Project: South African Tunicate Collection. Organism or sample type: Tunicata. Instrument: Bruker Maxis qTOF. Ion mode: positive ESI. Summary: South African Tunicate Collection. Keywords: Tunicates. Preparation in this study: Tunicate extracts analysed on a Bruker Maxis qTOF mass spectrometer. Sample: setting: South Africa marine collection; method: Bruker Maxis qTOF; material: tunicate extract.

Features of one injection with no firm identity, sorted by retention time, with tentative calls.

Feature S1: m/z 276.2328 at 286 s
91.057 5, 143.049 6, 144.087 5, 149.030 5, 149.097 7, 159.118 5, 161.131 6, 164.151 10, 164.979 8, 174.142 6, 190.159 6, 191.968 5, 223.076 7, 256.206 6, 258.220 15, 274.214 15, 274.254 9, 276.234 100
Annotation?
Ion C18H30NO+, likely [M+H]+ of C18H29NO; structure open.

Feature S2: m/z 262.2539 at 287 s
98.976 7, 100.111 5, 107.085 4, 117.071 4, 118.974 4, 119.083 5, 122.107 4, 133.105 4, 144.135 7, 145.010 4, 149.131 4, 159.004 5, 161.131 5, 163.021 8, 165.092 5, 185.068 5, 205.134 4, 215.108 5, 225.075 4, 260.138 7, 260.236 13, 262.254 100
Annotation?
Small ions: 100.111 C6H14N+.

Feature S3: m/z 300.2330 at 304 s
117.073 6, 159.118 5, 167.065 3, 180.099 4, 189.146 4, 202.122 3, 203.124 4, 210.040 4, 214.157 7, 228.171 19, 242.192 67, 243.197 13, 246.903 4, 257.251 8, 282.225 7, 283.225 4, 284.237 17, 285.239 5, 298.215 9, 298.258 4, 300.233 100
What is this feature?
Mass differences fit H2O to 282.225. Tentative formulas, best first: C20H30NO+ 0.86. If C20H30NO+: main product ions: 242.192 C17H24N+, 202.122 C13H16NO+, 159.118 C12H15+.

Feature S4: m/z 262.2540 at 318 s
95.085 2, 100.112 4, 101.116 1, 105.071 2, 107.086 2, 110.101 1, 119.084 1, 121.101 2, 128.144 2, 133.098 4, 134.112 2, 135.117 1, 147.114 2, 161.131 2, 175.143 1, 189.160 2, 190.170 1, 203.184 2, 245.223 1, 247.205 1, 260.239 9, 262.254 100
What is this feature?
Tentative composition C18H32N+.

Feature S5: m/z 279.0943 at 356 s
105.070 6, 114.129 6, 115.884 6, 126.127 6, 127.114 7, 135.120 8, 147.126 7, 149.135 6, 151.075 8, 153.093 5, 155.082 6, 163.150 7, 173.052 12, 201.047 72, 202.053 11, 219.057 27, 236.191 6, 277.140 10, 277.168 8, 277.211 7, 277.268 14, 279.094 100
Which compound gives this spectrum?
[M+H]+ of C18H15OP; best candidate, uncertain: Triphenylphosphine oxide, O=P(c1ccccc1)(c1ccccc1)c1ccccc1.

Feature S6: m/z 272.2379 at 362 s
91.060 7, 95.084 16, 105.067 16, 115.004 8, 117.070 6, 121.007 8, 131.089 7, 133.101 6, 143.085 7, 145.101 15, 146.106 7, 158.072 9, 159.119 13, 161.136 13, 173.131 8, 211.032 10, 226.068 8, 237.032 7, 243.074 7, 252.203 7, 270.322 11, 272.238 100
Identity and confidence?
Tentative composition C19H30N+.

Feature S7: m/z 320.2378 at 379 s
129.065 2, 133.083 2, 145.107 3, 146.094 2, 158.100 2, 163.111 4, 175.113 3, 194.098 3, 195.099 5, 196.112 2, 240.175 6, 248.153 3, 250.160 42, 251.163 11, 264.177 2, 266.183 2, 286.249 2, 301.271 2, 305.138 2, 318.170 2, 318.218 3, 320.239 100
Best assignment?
Tentative formulas, best first: C23H30N+ 0.42.

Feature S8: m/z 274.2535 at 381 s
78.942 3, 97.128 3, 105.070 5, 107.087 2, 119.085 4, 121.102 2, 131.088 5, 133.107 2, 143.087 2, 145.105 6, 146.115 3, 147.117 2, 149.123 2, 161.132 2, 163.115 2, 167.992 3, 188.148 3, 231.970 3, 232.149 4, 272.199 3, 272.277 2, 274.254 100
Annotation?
Tentative composition C19H32N+.

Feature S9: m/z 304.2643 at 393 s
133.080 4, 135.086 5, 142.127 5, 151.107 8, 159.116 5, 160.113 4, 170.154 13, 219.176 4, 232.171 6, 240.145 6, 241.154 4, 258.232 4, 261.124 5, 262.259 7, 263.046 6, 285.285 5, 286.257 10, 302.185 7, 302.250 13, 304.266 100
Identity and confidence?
Tentative composition C20H34NO+.

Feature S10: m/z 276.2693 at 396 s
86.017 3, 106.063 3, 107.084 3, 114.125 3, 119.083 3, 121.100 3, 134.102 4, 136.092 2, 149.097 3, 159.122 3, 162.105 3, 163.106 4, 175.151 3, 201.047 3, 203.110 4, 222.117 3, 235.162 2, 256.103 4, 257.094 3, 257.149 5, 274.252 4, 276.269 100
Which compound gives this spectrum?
Tentative composition C19H34N+.

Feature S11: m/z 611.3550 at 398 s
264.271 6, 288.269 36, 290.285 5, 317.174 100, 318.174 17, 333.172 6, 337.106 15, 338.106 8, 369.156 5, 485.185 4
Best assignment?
Tentative composition C34H52NaO8+. Estimated probability 0.79.
Peak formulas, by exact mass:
333.172 C19H25O5+
337.106 C18H18NaO5+
369.156 C18H25O8+

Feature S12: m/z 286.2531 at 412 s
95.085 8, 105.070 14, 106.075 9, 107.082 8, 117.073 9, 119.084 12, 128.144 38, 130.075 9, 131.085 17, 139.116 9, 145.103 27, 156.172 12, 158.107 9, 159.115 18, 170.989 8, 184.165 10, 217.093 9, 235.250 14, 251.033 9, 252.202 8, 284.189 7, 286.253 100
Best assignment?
Ion C20H32N+, likely [M+H]+ of C20H31N; structure open.

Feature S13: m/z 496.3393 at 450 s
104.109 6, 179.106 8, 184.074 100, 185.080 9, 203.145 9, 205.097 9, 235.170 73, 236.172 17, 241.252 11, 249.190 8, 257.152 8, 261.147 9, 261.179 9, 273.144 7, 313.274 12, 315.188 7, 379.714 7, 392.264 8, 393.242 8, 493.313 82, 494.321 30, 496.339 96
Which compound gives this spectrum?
Tentative composition C24H51NO7P+. Likely class: Glycerophospholipids. Estimated probability 0.81.
Peak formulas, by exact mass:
179.106 C11H15O2+
184.074 C5H15NO4P+
203.145 C14H19O+
235.170 C15H23O2+
241.252 C16H33O+
257.152 C10H26O5P+
261.147 C16H21O3+
313.274 C19H37O3+ (loss of C5H14NO4P)
393.242 C19H38O6P+ (loss of C5H13NO)
496.339 precursor

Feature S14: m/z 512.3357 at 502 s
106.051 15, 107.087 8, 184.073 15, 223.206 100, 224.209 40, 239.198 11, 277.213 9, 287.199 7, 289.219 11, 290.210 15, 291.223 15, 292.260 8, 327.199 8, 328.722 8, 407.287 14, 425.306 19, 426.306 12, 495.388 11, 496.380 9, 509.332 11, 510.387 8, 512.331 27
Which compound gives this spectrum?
Tentative composition C24H51NO8P+. This spectrum alone may not be enough to confirm it. Estimated probability 0.52.
Peak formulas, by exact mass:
106.051 C3H8NO3+
184.073 C5H15NO4P+
223.206 C15H27O+
512.331 precursor

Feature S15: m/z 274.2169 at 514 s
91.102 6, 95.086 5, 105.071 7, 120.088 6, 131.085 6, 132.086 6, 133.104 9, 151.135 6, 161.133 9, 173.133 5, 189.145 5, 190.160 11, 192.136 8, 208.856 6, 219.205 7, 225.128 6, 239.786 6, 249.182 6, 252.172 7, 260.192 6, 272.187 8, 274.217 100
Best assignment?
Ion C18H28NO+, likely [M+H]+ of C18H27NO; structure open.

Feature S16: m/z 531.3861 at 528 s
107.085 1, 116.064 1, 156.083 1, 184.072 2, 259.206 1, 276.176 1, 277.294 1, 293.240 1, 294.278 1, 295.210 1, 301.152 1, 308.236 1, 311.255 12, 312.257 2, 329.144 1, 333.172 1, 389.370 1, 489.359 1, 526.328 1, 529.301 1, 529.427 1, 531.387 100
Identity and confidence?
Not annotated.

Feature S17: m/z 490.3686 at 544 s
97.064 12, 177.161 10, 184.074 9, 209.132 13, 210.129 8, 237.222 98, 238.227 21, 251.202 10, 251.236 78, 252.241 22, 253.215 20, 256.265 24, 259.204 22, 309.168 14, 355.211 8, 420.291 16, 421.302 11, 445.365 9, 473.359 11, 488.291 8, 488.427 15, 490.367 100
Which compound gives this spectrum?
Not annotated.

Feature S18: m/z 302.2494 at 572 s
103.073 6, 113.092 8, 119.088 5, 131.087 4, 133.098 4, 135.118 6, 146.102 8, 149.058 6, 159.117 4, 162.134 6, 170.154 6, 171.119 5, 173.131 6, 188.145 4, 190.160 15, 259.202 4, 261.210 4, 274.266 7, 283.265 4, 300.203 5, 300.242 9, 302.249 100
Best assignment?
Small ions: 159.117 C12H15+, 135.118 C10H15+, 131.087 C10H11+.

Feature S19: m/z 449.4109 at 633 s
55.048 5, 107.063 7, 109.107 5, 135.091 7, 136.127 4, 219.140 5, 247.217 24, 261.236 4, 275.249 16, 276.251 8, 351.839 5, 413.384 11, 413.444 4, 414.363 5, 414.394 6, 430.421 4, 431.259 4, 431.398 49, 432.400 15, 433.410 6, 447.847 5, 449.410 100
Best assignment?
Tentative formulas, best first: C28H53N2O2+ 0.90. The first would be C28H52N2O2 as [M+H]+. If C28H53N2O2+: fragment formulas: 431.398 C28H51N2O+, 275.249 C18H31N2+, 247.217 C16H27N2+, 219.140 C14H19O2+, 135.091 C8H11N2+.

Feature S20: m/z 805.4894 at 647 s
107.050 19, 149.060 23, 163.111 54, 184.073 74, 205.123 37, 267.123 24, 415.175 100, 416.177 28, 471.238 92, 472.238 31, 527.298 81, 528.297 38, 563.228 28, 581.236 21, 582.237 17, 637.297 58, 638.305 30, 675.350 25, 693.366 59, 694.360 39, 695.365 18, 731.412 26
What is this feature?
Small ions: 107.050 C7H7O+.

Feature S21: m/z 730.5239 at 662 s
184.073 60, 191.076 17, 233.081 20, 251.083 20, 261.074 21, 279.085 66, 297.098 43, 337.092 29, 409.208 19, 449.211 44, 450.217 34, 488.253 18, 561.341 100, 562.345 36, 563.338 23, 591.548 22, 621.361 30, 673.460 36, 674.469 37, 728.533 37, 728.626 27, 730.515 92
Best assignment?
Unknown.

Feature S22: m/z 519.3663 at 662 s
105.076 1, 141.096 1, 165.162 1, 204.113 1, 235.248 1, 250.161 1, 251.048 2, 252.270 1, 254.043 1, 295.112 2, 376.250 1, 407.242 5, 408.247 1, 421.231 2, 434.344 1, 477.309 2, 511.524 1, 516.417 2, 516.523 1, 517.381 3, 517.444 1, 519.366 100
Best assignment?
Tentative composition C29H52NaO6+. This ion alone may not settle the call.
